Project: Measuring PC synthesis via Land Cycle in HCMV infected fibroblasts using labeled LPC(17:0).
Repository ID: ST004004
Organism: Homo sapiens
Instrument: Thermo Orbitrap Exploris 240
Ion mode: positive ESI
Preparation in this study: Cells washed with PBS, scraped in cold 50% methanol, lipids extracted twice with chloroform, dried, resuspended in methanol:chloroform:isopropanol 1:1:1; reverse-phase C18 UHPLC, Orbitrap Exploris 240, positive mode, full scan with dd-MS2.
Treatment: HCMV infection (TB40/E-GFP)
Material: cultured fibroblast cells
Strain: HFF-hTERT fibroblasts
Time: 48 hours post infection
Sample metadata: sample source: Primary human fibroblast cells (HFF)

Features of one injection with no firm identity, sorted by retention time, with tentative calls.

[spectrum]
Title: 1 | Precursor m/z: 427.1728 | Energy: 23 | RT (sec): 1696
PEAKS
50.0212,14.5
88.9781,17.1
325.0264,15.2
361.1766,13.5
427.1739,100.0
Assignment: Ion formula probably C22H28NaO7+. Another ion of the same compound would help confirm this.

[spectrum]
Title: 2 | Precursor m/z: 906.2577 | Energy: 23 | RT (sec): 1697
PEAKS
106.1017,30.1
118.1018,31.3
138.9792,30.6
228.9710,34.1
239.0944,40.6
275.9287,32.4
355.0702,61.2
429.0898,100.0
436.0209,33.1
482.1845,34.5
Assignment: Reads as siloxane background ion. A better scan would help confirm this. (p = 0.93)

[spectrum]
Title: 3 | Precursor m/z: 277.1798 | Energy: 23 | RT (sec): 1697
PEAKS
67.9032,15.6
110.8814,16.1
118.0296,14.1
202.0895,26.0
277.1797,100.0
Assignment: Ion formula probably C17H25O3+. A better scan would help confirm this.

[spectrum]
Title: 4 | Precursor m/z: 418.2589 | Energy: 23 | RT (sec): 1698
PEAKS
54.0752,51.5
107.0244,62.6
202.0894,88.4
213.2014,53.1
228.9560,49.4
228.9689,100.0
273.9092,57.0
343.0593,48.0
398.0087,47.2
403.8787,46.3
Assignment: Ion formula probably C24H36NO5+. A better scan would help confirm this. Much of the strong signal is not assigned to this ion.

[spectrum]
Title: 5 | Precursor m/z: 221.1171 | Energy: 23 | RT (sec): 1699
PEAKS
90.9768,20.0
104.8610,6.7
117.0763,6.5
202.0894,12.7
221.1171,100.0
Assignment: Ion formula probably C13H17O3+. Possibly formed in the source.

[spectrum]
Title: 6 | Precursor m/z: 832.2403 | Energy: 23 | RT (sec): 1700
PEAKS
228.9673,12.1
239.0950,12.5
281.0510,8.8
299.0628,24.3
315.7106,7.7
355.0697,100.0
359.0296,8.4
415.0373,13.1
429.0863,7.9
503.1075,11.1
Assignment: Reads as siloxane background ion. (p = 0.95)

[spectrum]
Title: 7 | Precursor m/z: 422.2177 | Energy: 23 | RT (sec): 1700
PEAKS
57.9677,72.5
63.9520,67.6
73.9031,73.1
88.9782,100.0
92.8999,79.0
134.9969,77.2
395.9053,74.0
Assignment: Ion formula probably C22H32NO7+. A better scan would help confirm this. Much of the strong signal is not assigned to this ion.

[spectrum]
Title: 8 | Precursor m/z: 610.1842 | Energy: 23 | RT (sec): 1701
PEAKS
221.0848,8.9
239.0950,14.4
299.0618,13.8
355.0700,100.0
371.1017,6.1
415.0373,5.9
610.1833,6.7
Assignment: Reads as siloxane background ion. (p = 0.95)

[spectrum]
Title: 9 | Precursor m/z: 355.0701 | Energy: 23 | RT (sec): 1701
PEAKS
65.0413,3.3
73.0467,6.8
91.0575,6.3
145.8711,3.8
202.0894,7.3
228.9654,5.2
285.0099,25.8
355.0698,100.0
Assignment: Reads as siloxane background ion. (p = 0.95)

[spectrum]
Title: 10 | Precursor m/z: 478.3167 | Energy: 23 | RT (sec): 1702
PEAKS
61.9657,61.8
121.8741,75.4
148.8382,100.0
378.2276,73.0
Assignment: Ion formula probably C27H44NO6+. A better scan would help confirm this. Much of the strong signal is not assigned to this ion.

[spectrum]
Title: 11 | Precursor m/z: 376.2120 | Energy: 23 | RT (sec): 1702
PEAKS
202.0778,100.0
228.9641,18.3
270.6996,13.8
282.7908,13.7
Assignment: Ion formula probably C21H30NO5+. Another ion of the same compound would help confirm this. (p = 0.54).
Fragment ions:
202.0778 = C16H10+•

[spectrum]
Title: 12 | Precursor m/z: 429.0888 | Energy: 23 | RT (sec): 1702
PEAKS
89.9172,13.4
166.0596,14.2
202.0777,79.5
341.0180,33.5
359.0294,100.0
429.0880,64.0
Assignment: Reads as siloxane background ion. A better scan would help confirm this. (p = 0.93)

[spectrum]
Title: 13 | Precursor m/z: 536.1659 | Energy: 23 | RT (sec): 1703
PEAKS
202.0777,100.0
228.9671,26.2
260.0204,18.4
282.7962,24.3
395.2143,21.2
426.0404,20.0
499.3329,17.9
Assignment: Reads as siloxane background ion. A better scan would help confirm this. (p = 0.93)

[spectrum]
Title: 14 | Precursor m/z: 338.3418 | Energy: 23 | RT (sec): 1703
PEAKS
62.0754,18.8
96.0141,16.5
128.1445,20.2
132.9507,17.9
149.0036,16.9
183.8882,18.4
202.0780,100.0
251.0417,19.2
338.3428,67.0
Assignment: Ion formula C22H44NO+; adduct and structure open. A better scan would help confirm this. Much of the strong signal is not assigned to this ion.

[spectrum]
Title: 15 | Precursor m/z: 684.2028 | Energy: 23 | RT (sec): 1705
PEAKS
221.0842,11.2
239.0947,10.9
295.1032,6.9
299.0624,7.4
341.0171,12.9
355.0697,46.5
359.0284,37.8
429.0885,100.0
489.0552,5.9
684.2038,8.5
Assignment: Reads as siloxane background ion. (p = 0.95)
